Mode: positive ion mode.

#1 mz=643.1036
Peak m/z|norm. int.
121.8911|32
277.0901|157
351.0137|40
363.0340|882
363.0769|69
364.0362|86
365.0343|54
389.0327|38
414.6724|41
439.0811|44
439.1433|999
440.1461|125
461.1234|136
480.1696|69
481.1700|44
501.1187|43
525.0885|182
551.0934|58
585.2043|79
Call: Formula candidates: C20H29N4O16P2+ (86% of fragment height). tR 1.0 min.

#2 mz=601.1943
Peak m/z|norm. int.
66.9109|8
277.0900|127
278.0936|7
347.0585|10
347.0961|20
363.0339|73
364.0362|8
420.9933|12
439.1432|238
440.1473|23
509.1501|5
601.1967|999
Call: Composition C21H38NaO18+; not identified further. tR 1.0 min.

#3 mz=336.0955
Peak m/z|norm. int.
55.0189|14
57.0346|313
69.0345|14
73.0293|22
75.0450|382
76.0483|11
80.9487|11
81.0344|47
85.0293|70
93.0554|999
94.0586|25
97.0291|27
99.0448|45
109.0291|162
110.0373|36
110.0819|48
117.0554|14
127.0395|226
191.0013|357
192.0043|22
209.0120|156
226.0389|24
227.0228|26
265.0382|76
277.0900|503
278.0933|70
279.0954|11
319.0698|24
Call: [M+NH4]+ of C9H18O10S; a weak lead is O=S(=O)(O)CC1OC(OCC(O)CO)C(O)C(O)C1O or something close to it. Class: Glycerolipids. tR 1.1 min.
Candidates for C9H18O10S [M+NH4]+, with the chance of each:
  O=S(=O)(O)CC1OC(OCC(O)CO)C(O)C(O)C1O, p=66%
  O=S(=O)(O)CC1OC(OC(CO)CO)C(O)C(O)C1O, p=9%
  not listed, p=25%
Fragment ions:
  57.0346 = C3H5O+
  75.0450 = C3H7O2+
  81.0344 = C5H5O+
  85.0293 = C4H5O2+
  93.0554 = C3H9O3+
  99.0448 = C5H7O2+
  109.0291 = C6H5O2+
  127.0395 = C6H7O3+
  191.0013 = C6H7O5S+
  209.0120 = C6H9O6S+

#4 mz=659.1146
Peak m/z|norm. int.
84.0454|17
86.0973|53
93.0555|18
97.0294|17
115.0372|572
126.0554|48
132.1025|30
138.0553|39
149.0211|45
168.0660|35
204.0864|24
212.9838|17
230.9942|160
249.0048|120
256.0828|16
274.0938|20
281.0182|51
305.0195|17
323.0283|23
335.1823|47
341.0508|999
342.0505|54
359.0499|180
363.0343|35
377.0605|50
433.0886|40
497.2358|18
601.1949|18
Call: Tentative composition C18H36NaO20S2+. tR 1.1 min.
Fragment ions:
  115.0372 = C3H8NaO3+
  281.0182 = C5H13O11S+
  359.0499 = C11H19O9S2+
  377.0605 = C11H21O10S2+

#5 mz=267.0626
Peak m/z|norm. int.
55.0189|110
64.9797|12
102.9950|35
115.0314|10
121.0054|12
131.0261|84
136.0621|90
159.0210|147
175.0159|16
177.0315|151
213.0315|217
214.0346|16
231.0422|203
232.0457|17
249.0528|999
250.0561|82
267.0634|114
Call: C9H16O7P+; most likely C9H15O7P as [M+H]+. No structure assigned. tR 1.1 min.

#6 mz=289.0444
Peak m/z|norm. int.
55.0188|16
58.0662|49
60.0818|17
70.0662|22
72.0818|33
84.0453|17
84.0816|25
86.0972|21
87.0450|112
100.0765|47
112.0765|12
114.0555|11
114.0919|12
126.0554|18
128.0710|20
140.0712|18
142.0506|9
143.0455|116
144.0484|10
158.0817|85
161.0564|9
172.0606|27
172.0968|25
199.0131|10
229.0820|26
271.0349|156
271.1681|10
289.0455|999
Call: Formula candidates: C7H10N6O5P+ (77% of fragment height). Losses from the precursor: H2O to 271.0349. Fragments with one fitting formula: 143.0455 C5H7N2O3+, 142.0506 C6H8NO3+, 114.0555 C5H8NO2+, 87.0450 C4H7O2+, 86.0972 C5H12N+, 84.0816 C5H10N+, 84.0453 C4H6NO+, 72.0818 C4H10N+, 70.0662 C4H8N+, 60.0818 C3H10N+, 58.0662 C3H8N+, 55.0188 C3H3O+. Commonly read as 84.0816 (lysine or pipecolate immonium), though other structures fit. tR 1.1 min.

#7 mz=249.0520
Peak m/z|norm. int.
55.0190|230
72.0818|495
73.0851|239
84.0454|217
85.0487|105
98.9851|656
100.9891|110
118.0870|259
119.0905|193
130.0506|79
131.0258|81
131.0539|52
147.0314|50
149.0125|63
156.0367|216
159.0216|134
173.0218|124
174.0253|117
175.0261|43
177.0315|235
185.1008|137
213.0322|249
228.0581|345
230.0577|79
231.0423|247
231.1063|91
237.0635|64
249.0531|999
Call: Tentative composition C9H14O6P+. This ion alone may not settle the call. tR 1.1 min.

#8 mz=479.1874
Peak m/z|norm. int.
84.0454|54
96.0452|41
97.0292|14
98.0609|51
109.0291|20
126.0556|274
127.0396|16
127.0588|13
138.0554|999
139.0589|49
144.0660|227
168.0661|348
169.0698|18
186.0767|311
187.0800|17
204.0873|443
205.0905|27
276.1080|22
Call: Likely (NAG)(NAM)-None, CC(=O)NC1C(OC2C(CO)OC(O)C(NC(C)=O)C2OC(C)C(=O)O)OC(CO)C(O)C1O or a close isomer (C19H32N2O13, [M+H-H2O]+). tR 1.1 min.
Candidates, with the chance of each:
  (NAG)(NAM)-None, CC(=O)NC1C(OC2C(CO)OC(O)C(NC(C)=O)C2OC(C)C(=O)O)OC(CO)C(O)C1O as [M+H-H2O]+, p=48%
  (NAG)(anNAM)-None, CC(=O)NC1C(OC2C3COC(O3)C(NC(C)=O)C2OC(C)C(=O)O)OC(CO)C(O)C1O as [M+H]+, p=7%
  beta-MurNAc-(1->4)-GlcpNAc, CC(=O)NC1C(O)OC(CO)C(OC2OC(CO)C(O)C(OC(C)C(=O)O)C2NC(C)=O)C1O as [M+H-H2O]+, p=7%
  CC(=O)NC1C(OC(=O)C(C)OC2C(O)C(CO)OC(O)C2NC(C)=O)OC(CO)C(O)C1O as [M+H-H2O]+, p=3%
  not listed, p=35%
Fragment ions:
  84.0454 = C4H6NO+
  96.0452 = C5H6NO+
  98.0609 = C5H8NO+
  126.0556 = C6H8NO2+
  138.0554 = C7H8NO2+
  144.0660 = C6H10NO3+
  168.0661 = C8H10NO3+
  186.0767 = C8H12NO4+
  204.0873 = C8H14NO5+

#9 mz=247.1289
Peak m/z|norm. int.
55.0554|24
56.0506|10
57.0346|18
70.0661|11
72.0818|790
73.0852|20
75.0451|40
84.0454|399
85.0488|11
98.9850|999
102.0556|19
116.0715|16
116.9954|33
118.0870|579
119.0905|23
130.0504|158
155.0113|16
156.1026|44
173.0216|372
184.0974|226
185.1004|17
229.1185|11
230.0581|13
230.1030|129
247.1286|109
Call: C10H19N2O5+; most likely C10H18N2O5 as [M+H]+. No structure assigned. tR 1.1 min.
Candidates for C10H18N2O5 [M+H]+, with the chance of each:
  gamma-glutamylvaline, CC(C)C(NC(=O)CCC(N)C(=O)O)C(=O)O, p=32%
  2-amino-5-[[(1S)-1-carboxybutyl]amino]-5-oxopentanoic acid, CCCC(NC(=O)CCC(N)C(=O)O)C(=O)O, p=9%
  not listed, p=59%
Fragment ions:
  72.0818 = C4H10N+
  75.0451 = C3H7O2+
  84.0454 = C4H6NO+
  118.0870 = C5H12NO2+
  130.0504 = C5H8NO3+
  156.1026 = C8H14NO2+
  184.0974 = C9H14NO3+
  230.1030 = C10H16NO5+
  247.1286 = C10H19N2O5+ precursor

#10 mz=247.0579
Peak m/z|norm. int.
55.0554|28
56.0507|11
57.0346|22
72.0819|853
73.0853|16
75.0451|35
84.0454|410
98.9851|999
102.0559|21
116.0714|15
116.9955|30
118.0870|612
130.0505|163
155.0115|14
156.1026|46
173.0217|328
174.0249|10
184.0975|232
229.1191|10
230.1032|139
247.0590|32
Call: Tentatively glycero-3-phospho-(1'-glycerol), O=P(O)(OCC(O)CO)OCC(O)CO (C6H15O8P, [M+H]+). Much of the strong signal is not assigned to this ion. tR 1.2 min.

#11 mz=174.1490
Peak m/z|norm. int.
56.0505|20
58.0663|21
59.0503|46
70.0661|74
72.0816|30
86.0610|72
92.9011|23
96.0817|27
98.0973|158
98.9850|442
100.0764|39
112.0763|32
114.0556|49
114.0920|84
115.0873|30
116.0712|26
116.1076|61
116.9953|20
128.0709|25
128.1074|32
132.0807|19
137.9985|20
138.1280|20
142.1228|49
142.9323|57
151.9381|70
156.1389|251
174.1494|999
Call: Composition C9H20NO2+; not identified further. tR 1.2 min.
Candidates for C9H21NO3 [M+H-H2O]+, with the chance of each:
  Triisopropanolamine, CC(O)CN(CC(C)O)CC(C)O, p=28%
  not listed, p=72%
Fragment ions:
  56.0505 = C3H6N+
  58.0663 = C3H8N+
  59.0503 = C3H7O+
  70.0661 = C4H8N+
  72.0816 = C4H10N+
  86.0610 = C4H8NO+
  96.0817 = C6H10N+
  98.0973 = C6H12N+
  100.0764 = C5H10NO+
  112.0763 = C6H10NO+
  114.0920 = C6H12NO+
  116.0712 = C5H10NO2+
  116.1076 = C6H14NO+
  128.1074 = C7H14NO+
  138.1280 = C9H16N+
  142.1228 = C8H16NO+
  156.1389 = C9H18NO+
  174.1494 = C9H20NO2+ precursor

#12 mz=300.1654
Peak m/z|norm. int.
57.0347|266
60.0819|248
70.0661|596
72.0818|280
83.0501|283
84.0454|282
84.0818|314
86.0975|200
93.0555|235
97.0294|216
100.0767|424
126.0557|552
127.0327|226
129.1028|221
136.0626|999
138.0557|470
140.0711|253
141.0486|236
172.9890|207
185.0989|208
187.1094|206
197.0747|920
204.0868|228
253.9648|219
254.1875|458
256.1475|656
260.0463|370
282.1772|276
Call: Fragments with one fitting formula: 138.0557 C7H8NO2+, 129.1028 C6H13N2O+, 126.0557 C6H8NO2+, 100.0767 C5H10NO+, 97.0294 C5H5O2+, 93.0555 C3H9O3+, 86.0975 C5H12N+, 84.0818 C5H10N+, 84.0454 C4H6NO+, 83.0501 C5H7O+, 72.0818 C4H10N+, 70.0661 C4H8N+. Commonly read as 86.0975 (leucine or isoleucine immonium), 84.0818 (lysine or pipecolate immonium), 84.0454 (glutamate or glutamine fragment), though other structures fit. tR 1.2 min.

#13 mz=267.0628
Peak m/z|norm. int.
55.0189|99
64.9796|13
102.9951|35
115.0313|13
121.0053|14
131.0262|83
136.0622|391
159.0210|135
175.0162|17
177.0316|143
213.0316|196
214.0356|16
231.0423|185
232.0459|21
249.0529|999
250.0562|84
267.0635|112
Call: C9H16O7P+; most likely C9H15O7P as [M+H]+. No structure assigned. Class: Carboxylic acids and derivatives. tR 1.8 min.
Candidates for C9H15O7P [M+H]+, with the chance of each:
  3-[bis(2-carboxyethyl)phosphoryl]propanoic acid, O=C(O)CCP(=O)(CCC(=O)O)CCC(=O)O, p=33%
  not listed, p=67%
Fragment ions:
  55.0189 = C3H3O+
  159.0210 = C6H8O3P+
  177.0316 = C6H10O4P+
  213.0316 = C9H10O4P+
  231.0423 = C9H12O5P+
  249.0529 = C9H14O6P+
  267.0635 = C9H16O7P+ precursor

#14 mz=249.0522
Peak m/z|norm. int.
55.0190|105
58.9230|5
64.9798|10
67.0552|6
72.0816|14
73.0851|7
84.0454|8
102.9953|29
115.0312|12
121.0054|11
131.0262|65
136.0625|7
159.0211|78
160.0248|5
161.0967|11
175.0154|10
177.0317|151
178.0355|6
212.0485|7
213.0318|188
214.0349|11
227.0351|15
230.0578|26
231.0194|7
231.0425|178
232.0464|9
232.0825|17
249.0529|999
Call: Tentative composition C9H14O6P+. tR 1.8 min.
Candidates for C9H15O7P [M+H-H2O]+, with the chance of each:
  3-[bis(2-carboxyethyl)phosphoryl]propanoic acid, O=C(O)CCP(=O)(CCC(=O)O)CCC(=O)O, p=30%
  not listed, p=70%
Fragment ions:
  55.0190 = C3H3O+
  121.0054 = C3H6O3P+
  159.0211 = C6H8O3P+
  177.0317 = C6H10O4P+
  213.0318 = C9H10O4P+
  231.0425 = C9H12O5P+
  249.0529 = C9H14O6P+ precursor

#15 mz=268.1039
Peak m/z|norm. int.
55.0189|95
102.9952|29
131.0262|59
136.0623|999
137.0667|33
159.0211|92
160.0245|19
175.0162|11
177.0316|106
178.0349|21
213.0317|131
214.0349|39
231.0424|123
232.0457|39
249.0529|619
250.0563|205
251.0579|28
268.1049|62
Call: [M+H]+ of C10H13N5O4; a weak lead is Adenosine, Nc1ncnc2c1ncn2C1OC(CO)C(O)C1O or something close to it. tR 1.8 min.
Candidates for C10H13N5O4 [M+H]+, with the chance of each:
  Adenosine, Nc1ncnc2c1ncn2C1OC(CO)C(O)C1O, p=39%
  2-(hydroxymethyl)-5-(2-imino-1H-purin-9-yl)oxolane-3,4-diol, N=c1nc2c(c[nH]1)ncn2C1OC(CO)C(O)C1O, p=9%
  2-(6-aminopurin-9-yl)oxane-3,4,5-triol, Nc1ncnc2c1ncn2C1OCC(O)C(O)C1O, p=5%
  not listed, p=47%
Fragment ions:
  55.0189 = C3H3O+
  136.0623 = C5H6N5+
  177.0316 = C8H5N2O3+
  268.1049 = C10H14N5O4+ precursor

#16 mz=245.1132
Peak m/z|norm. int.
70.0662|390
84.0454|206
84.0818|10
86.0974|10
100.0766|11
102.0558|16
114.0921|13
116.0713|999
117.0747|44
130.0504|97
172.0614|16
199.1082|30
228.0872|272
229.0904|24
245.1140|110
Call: [M+H]+ of C10H16N2O5; a weak lead is gamma-Glutamylproline, NC(CCC(=O)N1CCCC1C(=O)O)C(=O)O or something close to it. tR 1.8 min.
Candidates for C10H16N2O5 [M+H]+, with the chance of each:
  gamma-Glutamylproline, NC(CCC(=O)N1CCCC1C(=O)O)C(=O)O, p=37%
  Glu-Pro, NC(CCC(=O)O)C(=O)N1CCCC1C(=O)O, p=4%
  not listed, p=59%
Fragment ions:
  70.0662 = C4H8N+
  84.0454 = C4H6NO+
  116.0713 = C5H10NO2+
  130.0504 = C5H8NO3+
  228.0872 = C10H14NO5+
  245.1140 = C10H17N2O5+ precursor

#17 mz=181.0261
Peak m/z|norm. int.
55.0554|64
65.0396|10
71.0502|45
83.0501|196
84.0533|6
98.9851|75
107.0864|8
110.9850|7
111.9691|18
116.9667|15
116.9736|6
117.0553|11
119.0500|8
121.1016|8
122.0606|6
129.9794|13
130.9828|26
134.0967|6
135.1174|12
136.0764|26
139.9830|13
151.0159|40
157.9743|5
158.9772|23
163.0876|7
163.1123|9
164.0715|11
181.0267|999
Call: Tentative composition C5H10O5P+. tR 2.0 min.
Fragment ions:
  55.0554 = C4H7+
  65.0396 = C5H5+
  71.0502 = C4H7O+
  83.0501 = C5H7O+
  98.9851 = H4O4P+
  151.0159 = C4H8O4P+
  181.0267 = C5H10O5P+ precursor

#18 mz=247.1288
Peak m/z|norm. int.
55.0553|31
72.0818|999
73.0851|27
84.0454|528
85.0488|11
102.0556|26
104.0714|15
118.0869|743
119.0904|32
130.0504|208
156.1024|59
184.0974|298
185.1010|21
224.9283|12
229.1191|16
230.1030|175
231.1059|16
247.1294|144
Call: [M+H]+ of C10H18N2O5, probably gamma-glutamylvaline, CC(C)C(NC(=O)CCC(N)C(=O)O)C(=O)O. tR 2.0 min.
Candidates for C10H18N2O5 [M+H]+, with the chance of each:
  gamma-glutamylvaline, CC(C)C(NC(=O)CCC(N)C(=O)O)C(=O)O, p=71%
  2-amino-5-[[(1S)-1-carboxybutyl]amino]-5-oxopentanoic acid, CCCC(NC(=O)CCC(N)C(=O)O)C(=O)O, p=4%
  not listed, p=25%
Fragment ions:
  72.0818 = C4H10N+ valine immonium
  84.0454 = C4H6NO+
  118.0869 = C5H12NO2+ (piece *NC(C(=O)O)C(C)C)
  130.0504 = C5H8NO3+ (piece *C(=O)CCC(N)C(=O)O)
  156.1024 = C8H14NO2+
  184.0974 = C9H14NO3+
  230.1030 = C10H16NO5+
  247.1294 = C10H19N2O5+ precursor

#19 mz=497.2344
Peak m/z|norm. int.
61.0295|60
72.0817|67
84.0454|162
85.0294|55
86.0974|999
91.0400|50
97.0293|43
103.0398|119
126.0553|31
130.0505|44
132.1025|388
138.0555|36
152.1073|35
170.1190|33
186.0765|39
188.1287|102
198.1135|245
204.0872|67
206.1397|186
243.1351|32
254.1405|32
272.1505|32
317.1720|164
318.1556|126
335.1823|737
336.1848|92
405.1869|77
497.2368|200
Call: C20H37N2O12+; most likely C20H36N2O12 as [M+H]+. No structure assigned. tR 2.8 min.
Fragment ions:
  61.0295 = C2H5O2+
  72.0817 = C4H10N+
  84.0454 = C4H6NO+
  85.0294 = C4H5O2+
  86.0974 = C5H12N+
  91.0400 = C3H7O3+
  97.0293 = C5H5O2+
  103.0398 = C4H7O3+
  130.0505 = C5H8NO3+
  132.1025 = C6H14NO2+
  188.1287 = C9H18NO3+
  198.1135 = C10H16NO3+
  204.0872 = C8H14NO5+
  206.1397 = C9H20NO4+
  317.1720 = C14H25N2O6+
  318.1556 = C14H24NO7+
  335.1823 = C14H27N2O7+
  497.2368 = C20H37N2O12+ precursor

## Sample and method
Listed for the study as a whole: Synechococcus, environmental samples
MS platform: Q Exactive
Material: algal extract
Method: Pos mode, MS2
Title: Dissolved organic matter and algal extract Interlab Study 2021
Tags: Marine water, Phytoplankton
MassIVE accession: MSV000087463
